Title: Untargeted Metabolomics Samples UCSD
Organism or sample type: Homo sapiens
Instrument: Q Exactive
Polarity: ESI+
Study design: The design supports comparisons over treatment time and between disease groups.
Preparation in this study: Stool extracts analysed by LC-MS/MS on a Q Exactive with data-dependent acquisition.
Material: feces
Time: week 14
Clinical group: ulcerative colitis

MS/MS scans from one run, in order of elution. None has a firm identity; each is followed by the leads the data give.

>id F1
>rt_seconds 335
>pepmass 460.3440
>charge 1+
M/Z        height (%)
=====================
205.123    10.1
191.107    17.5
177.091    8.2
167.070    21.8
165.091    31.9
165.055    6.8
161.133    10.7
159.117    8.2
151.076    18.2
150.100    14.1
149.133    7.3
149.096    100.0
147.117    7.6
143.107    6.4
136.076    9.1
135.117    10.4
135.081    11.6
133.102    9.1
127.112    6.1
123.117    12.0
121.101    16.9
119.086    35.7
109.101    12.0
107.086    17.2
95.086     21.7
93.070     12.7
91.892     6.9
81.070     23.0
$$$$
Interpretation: Fragments with one fitting formula: 161.133 C12H17+, 159.117 C12H15+, 149.133 C11H17+, 149.096 C10H13O+, 147.117 C11H15+, 143.107 C8H15O2+, 136.076 C8H10NO+, 135.117 C10H15+, 135.081 C9H11O+, 133.102 C10H13+, 127.112 C8H15O+, 123.117 C9H15+, 121.101 C9H13+, 119.086 C9H11+, 109.101 C8H13+, 107.086 C8H11+, 95.086 C7H11+, 93.070 C7H9+, 81.070 C6H9+. Tentative formulas, best first: C28H46NO4+, score 0.44. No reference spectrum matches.

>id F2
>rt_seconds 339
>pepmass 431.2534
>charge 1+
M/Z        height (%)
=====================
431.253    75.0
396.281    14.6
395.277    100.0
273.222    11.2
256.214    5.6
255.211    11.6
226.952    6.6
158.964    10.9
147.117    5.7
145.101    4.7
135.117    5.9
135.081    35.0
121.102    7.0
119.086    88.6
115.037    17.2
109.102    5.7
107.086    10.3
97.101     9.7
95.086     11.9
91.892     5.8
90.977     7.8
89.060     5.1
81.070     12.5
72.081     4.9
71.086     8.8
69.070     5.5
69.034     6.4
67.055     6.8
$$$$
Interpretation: Losses from the precursor: HCl to 395.277. Fragments with one fitting formula: 147.117 C11H15+, 135.117 C10H15+, 135.081 C9H11O+, 121.102 C9H13+, 119.086 C9H11+, 109.102 C8H13+, 107.086 C8H11+, 97.101 C7H13+, 95.086 C7H11+, 89.060 C4H9O2+, 81.070 C6H9+, 71.086 C5H11+, 69.070 C5H9+, 69.034 C4H5O+, 67.055 C5H7+. No formula scored well. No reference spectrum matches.

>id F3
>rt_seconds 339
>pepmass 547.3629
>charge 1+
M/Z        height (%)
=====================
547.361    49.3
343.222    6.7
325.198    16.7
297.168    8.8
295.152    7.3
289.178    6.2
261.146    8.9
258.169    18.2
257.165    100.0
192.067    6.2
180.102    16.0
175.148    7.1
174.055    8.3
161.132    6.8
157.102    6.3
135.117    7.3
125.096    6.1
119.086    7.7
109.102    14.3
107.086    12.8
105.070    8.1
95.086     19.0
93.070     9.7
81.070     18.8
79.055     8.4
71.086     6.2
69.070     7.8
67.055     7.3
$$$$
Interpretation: Best ion formula, uncertain: C32H51O7+. Some main peaks are unassigned, so the spectrum may be mixed.

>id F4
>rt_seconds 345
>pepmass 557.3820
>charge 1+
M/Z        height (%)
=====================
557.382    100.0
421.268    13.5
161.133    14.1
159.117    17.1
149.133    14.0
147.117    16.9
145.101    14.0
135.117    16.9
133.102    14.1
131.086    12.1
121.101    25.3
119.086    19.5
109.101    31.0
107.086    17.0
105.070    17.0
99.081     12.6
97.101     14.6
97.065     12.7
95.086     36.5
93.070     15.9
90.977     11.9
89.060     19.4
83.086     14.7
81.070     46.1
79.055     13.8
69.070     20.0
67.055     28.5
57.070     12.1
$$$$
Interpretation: Fragments with one fitting formula: 161.133 C12H17+, 159.117 C12H15+, 149.133 C11H17+, 147.117 C11H15+, 145.101 C11H13+, 135.117 C10H15+, 133.102 C10H13+, 131.086 C10H11+, 121.101 C9H13+, 119.086 C9H11+, 109.101 C8H13+, 107.086 C8H11+, 105.070 C8H9+, 99.081 C6H11O+, 97.101 C7H13+, 97.065 C6H9O+, 95.086 C7H11+, 93.070 C7H9+, 89.060 C4H9O2+, 83.086 C6H11+, 81.070 C6H9+, 79.055 C6H7+, 69.070 C5H9+, 67.055 C5H7+, 57.070 C4H9+. Often a marker: 89.060 (polyethylene glycol unit); isomers are possible. Tentative formulas, best first: C27H58O9P+, score 0.18; C32H54NaO6+, score 0.13. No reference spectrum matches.

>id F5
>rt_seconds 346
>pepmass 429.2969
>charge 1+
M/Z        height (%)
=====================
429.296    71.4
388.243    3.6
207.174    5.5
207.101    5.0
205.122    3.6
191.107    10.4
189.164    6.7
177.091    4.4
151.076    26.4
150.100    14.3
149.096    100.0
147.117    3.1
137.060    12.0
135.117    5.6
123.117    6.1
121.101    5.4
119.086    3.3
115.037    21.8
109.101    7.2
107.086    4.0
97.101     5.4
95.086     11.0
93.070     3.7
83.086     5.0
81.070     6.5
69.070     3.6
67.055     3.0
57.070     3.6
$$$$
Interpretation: Best ion formula, uncertain: C25H42NaO4+. This ion alone may not settle the call.
Assigned peaks: 81.070 C6H9+; 83.086 C6H11+; 95.086 C7H11+; 97.101 C7H13+; 109.101 C8H13+; 115.037 C3H8NaO3+; 121.101 C9H13+; 123.117 C9H15+; 135.117 C10H15+; 137.060 C8H9O2+; 149.096 C10H13O+; 151.076 C9H11O2+; 177.091 C11H13O2+; 189.164 C14H21+; 191.107 C12H15O2+; 207.101 C12H15O3+; 207.174 C14H23O+; 429.296 C25H42NaO4+ precursor

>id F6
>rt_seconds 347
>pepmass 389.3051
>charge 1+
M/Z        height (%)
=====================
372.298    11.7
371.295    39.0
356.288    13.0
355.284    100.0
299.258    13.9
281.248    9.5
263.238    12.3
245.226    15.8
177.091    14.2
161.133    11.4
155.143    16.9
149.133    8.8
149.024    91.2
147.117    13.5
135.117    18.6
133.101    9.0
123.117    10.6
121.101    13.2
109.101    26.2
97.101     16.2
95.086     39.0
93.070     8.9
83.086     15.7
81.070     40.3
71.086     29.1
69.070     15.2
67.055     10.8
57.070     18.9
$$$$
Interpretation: Best ion formula, uncertain: C25H41O3+.
Assigned peaks: 57.070 C4H9+; 67.055 C5H7+; 69.070 C5H9+; 71.086 C5H11+; 81.070 C6H9+; 83.086 C6H11+; 93.070 C7H9+; 95.086 C7H11+; 97.101 C7H13+; 109.101 C8H13+; 121.101 C9H13+; 123.117 C9H15+; 133.101 C10H13+; 135.117 C10H15+; 147.117 C11H15+; 149.024 C8H5O3+; 149.133 C11H17+; 155.143 C10H19O+; 161.133 C12H17+; 177.091 C11H13O2+; 245.226 C18H29+ (loss of C7H12O3); 263.238 C18H31O+ (loss of C7H10O2); 281.248 C18H33O2+ (loss of C7H8O); 299.258 C18H35O3+ (loss of C7H6); 371.295 C25H39O2+ (loss of H2O)
Candidates for C25H40O3 [M+H]+, with the chance of each: 0.20 COC(=O)CCC(C)C1CCC2C3=CCC4CC(O)CCC4(C)C3CCC21C; 0.80 other

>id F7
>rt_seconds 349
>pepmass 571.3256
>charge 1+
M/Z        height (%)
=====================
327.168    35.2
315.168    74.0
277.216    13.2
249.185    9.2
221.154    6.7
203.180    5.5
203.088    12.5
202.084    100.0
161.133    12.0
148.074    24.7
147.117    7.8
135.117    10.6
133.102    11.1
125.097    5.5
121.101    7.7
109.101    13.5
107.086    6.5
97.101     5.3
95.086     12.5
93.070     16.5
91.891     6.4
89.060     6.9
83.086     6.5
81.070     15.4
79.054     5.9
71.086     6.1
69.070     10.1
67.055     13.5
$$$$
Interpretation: Fragments with one fitting formula: 161.133 C12H17+, 147.117 C11H15+, 135.117 C10H15+, 133.102 C10H13+, 125.097 C8H13O+, 121.101 C9H13+, 109.101 C8H13+, 107.086 C8H11+, 97.101 C7H13+, 95.086 C7H11+, 93.070 C7H9+, 89.060 C4H9O2+, 83.086 C6H11+, 81.070 C6H9+, 79.054 C6H7+, 71.086 C5H11+, 69.070 C5H9+, 67.055 C5H7+. No formula scored well. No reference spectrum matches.

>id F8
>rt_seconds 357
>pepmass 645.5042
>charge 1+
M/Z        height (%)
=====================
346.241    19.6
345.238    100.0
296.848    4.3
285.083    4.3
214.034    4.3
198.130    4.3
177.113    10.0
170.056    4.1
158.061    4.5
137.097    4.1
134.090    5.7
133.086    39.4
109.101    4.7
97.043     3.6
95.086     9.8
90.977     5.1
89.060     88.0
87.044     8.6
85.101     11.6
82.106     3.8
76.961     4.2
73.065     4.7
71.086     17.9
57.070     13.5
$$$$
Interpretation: Fragments with one fitting formula: 133.086 C6H13O3+, 95.086 C7H11+, 89.060 C4H9O2+, 87.044 C4H7O2+, 85.101 C6H13+, 71.086 C5H11+, 57.070 C4H9+. Often a marker: 133.086 (polyethylene glycol unit), 89.060 (polyethylene glycol unit); isomers are possible. Tentative formulas, best first: C35H69N2O8+, score 0.13. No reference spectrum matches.

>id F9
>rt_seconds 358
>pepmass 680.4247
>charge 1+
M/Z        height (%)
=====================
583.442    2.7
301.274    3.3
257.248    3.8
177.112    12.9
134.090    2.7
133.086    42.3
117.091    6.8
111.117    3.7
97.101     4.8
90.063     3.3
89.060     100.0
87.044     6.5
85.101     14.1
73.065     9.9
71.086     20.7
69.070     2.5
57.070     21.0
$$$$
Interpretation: [M+NH4]+ of C30H62O13S; a weak lead is CCCCCCCCCCCCOCCOCCOCCOCCOCCOCCOCCOCCOCCOS(=O)(=O)O or something close to it. Likely class: Organic sulfuric acids and derivatives.
Assigned peaks: 57.070 C4H9+; 71.086 C5H11+; 73.065 C4H9O+; 85.101 C6H13+; 87.044 C4H7O2+; 89.060 C4H9O2+; 97.101 C7H13+; 117.091 C6H13O2+; 133.086 C6H13O3+; 177.112 C8H17O4+
Candidates for C30H62O13S [M+NH4]+, with the chance of each: 0.56 CCCCCCCCCCCCOCCOCCOCCOCCOCCOCCOCCOCCOCCOS(=O)(=O)O; 0.44 other

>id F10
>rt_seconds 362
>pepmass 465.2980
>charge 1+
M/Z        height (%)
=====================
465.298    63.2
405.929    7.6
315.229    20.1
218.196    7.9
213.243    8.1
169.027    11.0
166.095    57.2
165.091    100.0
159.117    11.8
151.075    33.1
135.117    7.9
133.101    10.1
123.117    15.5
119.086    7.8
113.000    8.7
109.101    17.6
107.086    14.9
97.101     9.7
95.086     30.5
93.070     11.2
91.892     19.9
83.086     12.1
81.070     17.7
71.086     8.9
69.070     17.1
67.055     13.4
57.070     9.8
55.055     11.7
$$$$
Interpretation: Best ion formula, uncertain: C28H42NaO4+. This ion alone may not settle the call.
Assigned peaks: 55.055 C4H7+; 57.070 C4H9+; 67.055 C5H7+; 69.070 C5H9+; 71.086 C5H11+; 81.070 C6H9+; 83.086 C6H11+; 93.070 C7H9+; 95.086 C7H11+; 97.101 C7H13+; 107.086 C8H11+; 109.101 C8H13+; 119.086 C9H11+; 123.117 C9H15+; 133.101 C10H13+; 135.117 C10H15+; 151.075 C9H11O2+; 159.117 C12H15+; 165.091 C10H13O2+; 169.027 C9H6NaO2+; 315.229 C19H32NaO2+ (loss of C9H10O2); 465.298 C28H42NaO4+ precursor

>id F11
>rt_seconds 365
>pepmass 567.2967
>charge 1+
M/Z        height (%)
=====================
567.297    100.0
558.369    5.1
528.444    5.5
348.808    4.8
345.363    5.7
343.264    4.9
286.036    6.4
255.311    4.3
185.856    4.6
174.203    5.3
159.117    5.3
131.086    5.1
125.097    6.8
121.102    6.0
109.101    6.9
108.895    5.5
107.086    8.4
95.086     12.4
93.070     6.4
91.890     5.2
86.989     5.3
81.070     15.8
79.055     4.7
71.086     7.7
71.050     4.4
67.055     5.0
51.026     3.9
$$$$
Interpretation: Fragments with one fitting formula: 159.117 C12H15+, 131.086 C10H11+, 125.097 C8H13O+, 121.102 C9H13+, 109.101 C8H13+, 107.086 C8H11+, 95.086 C7H11+, 93.070 C7H9+, 81.070 C6H9+, 79.055 C6H7+, 71.086 C5H11+, 71.050 C4H7O+, 67.055 C5H7+. Tentative formulas, best first: C33H43O8+, score 0.16. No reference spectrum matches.

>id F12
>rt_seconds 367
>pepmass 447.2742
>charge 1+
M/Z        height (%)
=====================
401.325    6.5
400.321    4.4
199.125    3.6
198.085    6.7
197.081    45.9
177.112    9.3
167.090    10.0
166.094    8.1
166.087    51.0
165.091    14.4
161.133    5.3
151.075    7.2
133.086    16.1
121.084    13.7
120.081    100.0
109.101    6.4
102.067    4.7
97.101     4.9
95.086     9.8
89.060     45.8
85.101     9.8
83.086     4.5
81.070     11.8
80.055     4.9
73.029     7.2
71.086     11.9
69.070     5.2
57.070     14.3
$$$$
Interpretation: Fragments with one fitting formula: 166.087 C9H12NO2+, 165.091 C10H13O2+, 161.133 C12H17+, 133.086 C6H13O3+, 120.081 C8H10N+, 109.101 C8H13+, 95.086 C7H11+, 89.060 C4H9O2+, 85.101 C6H13+, 81.070 C6H9+, 73.029 C3H5O2+, 71.086 C5H11+, 69.070 C5H9+, 57.070 C4H9+. Often a marker: 133.086 (polyethylene glycol unit), 120.081 (phenylalanine immonium), 89.060 (polyethylene glycol unit); isomers are possible. No formula scored well. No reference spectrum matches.

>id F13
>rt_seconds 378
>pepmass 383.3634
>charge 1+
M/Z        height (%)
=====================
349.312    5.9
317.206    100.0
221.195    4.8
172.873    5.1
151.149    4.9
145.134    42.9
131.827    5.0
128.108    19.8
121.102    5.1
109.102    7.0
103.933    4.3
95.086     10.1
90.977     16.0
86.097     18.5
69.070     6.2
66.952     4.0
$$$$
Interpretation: Likely formula C23H46N2O2 ([M+H]+, ion C23H47N2O2+). Some main peaks are unassigned, so the spectrum may be mixed.

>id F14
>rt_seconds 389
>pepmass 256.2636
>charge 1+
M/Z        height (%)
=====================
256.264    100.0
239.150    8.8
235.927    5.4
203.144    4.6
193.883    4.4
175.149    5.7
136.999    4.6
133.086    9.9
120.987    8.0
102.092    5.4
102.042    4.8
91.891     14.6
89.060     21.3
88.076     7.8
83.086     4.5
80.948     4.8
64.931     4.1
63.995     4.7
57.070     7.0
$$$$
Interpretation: Composition C16H34NO+; not identified further. This ion alone may not settle the call.

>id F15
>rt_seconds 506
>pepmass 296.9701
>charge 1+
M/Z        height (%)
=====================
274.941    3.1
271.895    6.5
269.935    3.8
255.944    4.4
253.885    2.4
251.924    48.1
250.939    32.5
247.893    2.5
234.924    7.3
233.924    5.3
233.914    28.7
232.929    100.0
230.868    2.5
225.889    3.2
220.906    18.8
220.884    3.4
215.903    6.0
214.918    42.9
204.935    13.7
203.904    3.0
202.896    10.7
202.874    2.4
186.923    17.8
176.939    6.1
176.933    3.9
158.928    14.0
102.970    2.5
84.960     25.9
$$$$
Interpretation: Reads as inorganic or metal-containing ion.
